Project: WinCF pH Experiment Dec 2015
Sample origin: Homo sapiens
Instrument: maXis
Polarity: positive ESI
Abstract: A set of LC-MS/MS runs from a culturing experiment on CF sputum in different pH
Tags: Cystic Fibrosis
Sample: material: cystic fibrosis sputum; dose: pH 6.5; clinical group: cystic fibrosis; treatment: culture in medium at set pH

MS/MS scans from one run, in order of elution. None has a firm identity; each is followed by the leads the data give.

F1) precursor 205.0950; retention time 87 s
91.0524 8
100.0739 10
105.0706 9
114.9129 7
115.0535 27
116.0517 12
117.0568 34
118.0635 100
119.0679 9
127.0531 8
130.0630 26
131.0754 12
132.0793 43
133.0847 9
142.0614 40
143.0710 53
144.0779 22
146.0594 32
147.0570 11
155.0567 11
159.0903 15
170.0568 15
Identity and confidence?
C11H13N2O2+; most likely C11H12N2O2 as [M+H]+. No structure assigned. A better scan would help confirm this.
Candidates for C11H12N2O2 [M+H]+, with the chance of each: Tryptophan, NC(Cc1c[nH]c2ccccc12)C(=O)O: 30% | other: 70%
Annotated peaks: 159.0903 = C10H11N2+ (loss of CH2O2) | 146.0594 = C9H8NO+ (loss of C2H5NO) | 132.0793 = C9H10N+ (loss of C2H3NO2) | 127.0531 = C10H7+ (loss of CH6N2O2) | 118.0635 = C8H8N+ (loss of C3H5NO2) | 117.0568 = C8H7N+• | 115.0535 = C9H7+ (loss of C2H6N2O2) | 105.0706 = C8H9+ (loss of C3H4N2O2)

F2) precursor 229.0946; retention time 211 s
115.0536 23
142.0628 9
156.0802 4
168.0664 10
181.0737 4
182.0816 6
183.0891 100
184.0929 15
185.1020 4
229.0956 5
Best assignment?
Ion formula probably C13H13N2O2+. A better scan would help confirm this.

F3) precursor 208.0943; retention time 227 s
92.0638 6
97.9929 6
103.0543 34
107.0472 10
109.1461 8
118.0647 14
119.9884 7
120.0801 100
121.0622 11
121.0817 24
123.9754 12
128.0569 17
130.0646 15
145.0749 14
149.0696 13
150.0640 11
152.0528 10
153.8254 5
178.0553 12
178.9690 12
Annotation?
C11H14NO3+; most likely C11H13NO3 as [M+H]+. No structure assigned.
Candidates for C11H13NO3 [M+H]+, with the chance of each: N-acetylphenylalanine, CC(=O)NC(Cc1ccccc1)C(=O)O: 17% | other: 83%
Annotated peaks: 130.0646 = C9H8N+ (loss of C2H6O3) | 120.0801 = C8H10N+ (loss of C3H4O3) | 118.0647 = C8H8N+ (loss of C3H6O3) | 103.0543 = C8H7+ (loss of C3H7NO3)

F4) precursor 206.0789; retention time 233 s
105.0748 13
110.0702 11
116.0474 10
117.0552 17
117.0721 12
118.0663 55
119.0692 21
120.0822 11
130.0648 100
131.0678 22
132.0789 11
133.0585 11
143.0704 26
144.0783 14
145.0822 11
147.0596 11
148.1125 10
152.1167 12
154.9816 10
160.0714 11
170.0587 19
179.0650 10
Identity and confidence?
Ion formula C11H12NO3+; adduct and structure open. A better scan would help confirm this.

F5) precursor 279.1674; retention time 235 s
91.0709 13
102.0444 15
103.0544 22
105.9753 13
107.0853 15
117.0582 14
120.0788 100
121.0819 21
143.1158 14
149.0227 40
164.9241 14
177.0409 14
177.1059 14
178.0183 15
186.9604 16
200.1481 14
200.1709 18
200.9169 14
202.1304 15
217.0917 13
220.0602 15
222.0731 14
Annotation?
By mass alone: 107.0853 C8H11+.

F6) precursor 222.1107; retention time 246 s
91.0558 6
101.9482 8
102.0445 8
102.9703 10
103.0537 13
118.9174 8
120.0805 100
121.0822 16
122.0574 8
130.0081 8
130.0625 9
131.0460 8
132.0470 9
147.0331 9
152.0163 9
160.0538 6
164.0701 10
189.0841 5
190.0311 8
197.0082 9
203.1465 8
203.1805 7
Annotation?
C12H16NO3+; most likely C12H15NO3 as [M+H]+. No structure assigned.
Annotated peaks: 164.0701 = C9H10NO2+ (loss of C3H6O) | 120.0805 = C8H10N+ (loss of C4H6O3) | 103.0537 = C8H7+ (loss of C4H9NO3)

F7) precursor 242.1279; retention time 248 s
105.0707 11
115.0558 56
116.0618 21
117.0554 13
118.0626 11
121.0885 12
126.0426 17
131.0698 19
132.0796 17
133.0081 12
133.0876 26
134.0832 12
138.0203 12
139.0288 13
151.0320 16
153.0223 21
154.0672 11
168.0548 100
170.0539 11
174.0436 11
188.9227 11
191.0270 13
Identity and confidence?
Ion formula probably C13H21ClNO+. Much of the strong signal is not assigned to this ion.

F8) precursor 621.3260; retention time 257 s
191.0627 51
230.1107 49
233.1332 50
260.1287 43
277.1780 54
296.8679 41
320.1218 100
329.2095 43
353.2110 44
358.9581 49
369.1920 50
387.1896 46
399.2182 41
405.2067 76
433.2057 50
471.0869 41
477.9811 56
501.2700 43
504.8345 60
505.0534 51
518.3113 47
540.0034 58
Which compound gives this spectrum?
Ion formula probably C31H49N4O7S+.
Candidates for C31H48N4O7S [M+H]+, with the chance of each: terlakiren, CSCC(NC(=O)C(Cc1ccccc1)NC(=O)N1CCOCC1)C(=O)NC(CC1CCCCC1)C(O)C(=O)OC(C)C: 50% | other: 50%
Annotated peaks: 329.2095 = C21H29O3+ | 277.1780 = C17H25O3+ | 233.1332 = C18H17+ | 230.1107 = C15H18S+• | 191.0627 = C10H11N2S+

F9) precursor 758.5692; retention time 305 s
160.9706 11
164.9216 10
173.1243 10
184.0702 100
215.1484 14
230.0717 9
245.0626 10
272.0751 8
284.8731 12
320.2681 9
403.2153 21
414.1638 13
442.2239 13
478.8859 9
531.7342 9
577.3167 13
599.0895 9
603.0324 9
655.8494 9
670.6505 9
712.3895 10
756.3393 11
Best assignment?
Ion formula C42H81NO8P+; adduct and structure open. A better scan would help confirm this.

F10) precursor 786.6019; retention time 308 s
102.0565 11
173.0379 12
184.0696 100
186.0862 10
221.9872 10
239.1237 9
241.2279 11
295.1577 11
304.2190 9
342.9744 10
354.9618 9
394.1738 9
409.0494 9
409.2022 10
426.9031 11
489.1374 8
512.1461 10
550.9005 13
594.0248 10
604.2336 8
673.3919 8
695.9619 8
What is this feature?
Ion formula C44H85NO8P+; adduct and structure open. A better scan would help confirm this.

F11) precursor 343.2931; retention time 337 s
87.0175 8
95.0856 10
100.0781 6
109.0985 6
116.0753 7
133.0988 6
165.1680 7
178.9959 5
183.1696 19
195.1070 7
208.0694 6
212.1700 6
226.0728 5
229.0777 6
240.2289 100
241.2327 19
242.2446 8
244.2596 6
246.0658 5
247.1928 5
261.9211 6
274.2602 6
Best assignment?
Ion formula C19H39N2O3+; adduct and structure open. Much of the strong signal is not assigned to this ion.

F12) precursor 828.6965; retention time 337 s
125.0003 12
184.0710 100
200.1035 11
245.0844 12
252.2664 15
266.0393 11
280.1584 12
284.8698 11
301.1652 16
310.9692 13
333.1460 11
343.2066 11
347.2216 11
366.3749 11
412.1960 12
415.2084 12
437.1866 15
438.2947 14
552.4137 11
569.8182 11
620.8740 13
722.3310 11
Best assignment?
A weak lead: SM 42:3;O2, C47H91N2O6P, [M+NH4]+. A better scan would help confirm this.
Annotated peaks: 552.4137 = C27H59N3O6P+ | 343.2066 = C25H27O+ | 252.2664 = C17H34N+ | 125.0003 = C2H6O4P+

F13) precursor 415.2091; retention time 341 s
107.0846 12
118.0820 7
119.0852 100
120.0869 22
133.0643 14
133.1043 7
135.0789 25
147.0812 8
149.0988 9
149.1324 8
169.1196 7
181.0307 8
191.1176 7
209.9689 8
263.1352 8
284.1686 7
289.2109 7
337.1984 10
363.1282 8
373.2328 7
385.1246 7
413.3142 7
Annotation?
Ion formula C24H31O6+; adduct and structure open. A better scan would help confirm this.
Candidates, with the chance of each: Dimethyldibenzylidene sorbitol, Cc1ccc(C2OC3COC(c4ccc(C)c(C)c4)OC3C(C(O)CO)O2)cc1C as [M+H]+: 12% | COCC(Cc1ccc(OC)c(OC)c1)C(COC)Cc1cc(OC)c2c(c1)OCO2 as [M+H-H2O]+: 4% | other: 84%
Annotated peaks: 149.1324 = C11H17+ | 135.0789 = C9H11O+ | 133.0643 = C9H9O+ | 119.0852 = C9H11+ | 107.0846 = C8H11+

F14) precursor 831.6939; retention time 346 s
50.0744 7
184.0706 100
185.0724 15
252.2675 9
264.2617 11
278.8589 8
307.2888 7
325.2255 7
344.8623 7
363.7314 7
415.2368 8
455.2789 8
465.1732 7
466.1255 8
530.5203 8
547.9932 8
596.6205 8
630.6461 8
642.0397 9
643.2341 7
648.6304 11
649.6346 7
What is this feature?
Ion formula probably C47H96N2O7P+. A better scan would help confirm this.

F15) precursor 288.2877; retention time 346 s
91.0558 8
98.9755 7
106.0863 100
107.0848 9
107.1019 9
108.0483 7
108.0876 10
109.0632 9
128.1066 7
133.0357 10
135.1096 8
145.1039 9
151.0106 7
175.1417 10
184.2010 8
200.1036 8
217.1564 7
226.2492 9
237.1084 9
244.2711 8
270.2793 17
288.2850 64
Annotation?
Ranked ion formulas (unconfirmed): C17H38NO2+, score 0.40. By mass alone: 106.0863 C4H12NO2+.

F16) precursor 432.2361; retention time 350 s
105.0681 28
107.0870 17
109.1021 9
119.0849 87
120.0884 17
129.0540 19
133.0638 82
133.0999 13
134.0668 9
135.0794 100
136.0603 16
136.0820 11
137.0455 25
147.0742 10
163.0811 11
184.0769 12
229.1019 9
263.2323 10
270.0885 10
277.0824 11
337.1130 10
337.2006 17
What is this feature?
Ion formula probably C24H34NO6+.
Annotated peaks: 337.2006 = C19H29O5+ (loss of C5H5NO) | 270.0885 = C16H14O4+• | 229.1019 = C18H13+ | 137.0455 = C7H7NO2+• | 136.0603 = C4H10NO4+ | 135.0794 = C9H11O+ | 133.0999 = C10H13+ | 133.0638 = C9H9O+ | 129.0540 = C6H9O3+ | 119.0849 = C9H11+

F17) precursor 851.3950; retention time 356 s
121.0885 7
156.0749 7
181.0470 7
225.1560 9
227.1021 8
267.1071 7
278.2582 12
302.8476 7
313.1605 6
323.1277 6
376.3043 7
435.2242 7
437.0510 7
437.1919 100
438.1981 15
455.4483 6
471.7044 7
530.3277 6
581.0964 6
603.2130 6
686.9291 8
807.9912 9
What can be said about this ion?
Ion formula probably C48H60NaO12+. A better scan would help confirm this.
Annotated peaks: 437.0510 = C22H13O10+ | 313.1605 = C14H26NaO6+ | 267.1071 = C10H19O8+ | 227.1021 = C13H16NaO2+ | 181.0470 = C7H10NaO4+

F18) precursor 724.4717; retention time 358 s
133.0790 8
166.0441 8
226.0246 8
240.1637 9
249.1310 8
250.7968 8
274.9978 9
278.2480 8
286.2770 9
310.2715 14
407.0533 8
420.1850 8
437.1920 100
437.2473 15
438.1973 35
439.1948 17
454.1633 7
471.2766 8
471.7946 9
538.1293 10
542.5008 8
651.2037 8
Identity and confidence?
Ion formula probably C41H67NNaO8+. Another ion of the same compound would help confirm this.
Annotated peaks: 437.2473 = C22H38NaO7+ | 437.1920 = C24H30NaO6+ | 278.2480 = C18H32NO+ | 249.1310 = C11H21O6+

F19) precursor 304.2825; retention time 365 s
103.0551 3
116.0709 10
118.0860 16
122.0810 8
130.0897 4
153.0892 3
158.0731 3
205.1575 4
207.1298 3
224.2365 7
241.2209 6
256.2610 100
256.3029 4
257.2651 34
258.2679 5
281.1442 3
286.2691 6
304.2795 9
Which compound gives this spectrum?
Ion formula probably C17H38NO3+. A better scan would help confirm this.
Annotated peaks: 256.2610 = C16H34NO+ (loss of CH4O2) | 224.2365 = C15H30N+ (loss of C2H8O3) | 122.0810 = C4H12NO3+ (loss of C13H26) | 118.0860 = C5H12NO2+ (loss of C12H26O) | 116.0709 = C5H10NO2+ (loss of C12H28O)

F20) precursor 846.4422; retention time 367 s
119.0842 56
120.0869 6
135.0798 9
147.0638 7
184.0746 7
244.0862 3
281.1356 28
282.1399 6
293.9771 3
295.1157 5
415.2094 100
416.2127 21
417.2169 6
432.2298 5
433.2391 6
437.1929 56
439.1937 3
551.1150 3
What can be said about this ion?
Ion formula probably C48H64NO12+. Another ion of the same compound would help confirm this.
Annotated peaks: 437.1929 = C26H29O6+ | 432.2298 = C31H30NO+ | 415.2094 = C24H31O6+ | 295.1157 = C15H19O6+ | 281.1356 = C15H21O5+ | 147.0638 = C6H11O4+ | 135.0798 = C9H11O+ | 119.0842 = C9H11+

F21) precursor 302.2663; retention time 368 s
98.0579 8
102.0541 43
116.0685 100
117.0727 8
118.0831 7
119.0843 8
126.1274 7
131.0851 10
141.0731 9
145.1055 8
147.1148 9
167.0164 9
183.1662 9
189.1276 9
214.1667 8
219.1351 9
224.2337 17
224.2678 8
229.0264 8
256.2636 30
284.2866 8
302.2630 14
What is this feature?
Ion formula probably C17H36NO3+.

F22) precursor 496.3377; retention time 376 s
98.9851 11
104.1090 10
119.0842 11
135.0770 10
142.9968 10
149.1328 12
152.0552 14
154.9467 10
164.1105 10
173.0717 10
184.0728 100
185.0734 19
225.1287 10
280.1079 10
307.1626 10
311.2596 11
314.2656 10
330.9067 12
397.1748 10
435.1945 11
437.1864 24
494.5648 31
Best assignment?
Ion formula probably C24H51NO7P+.
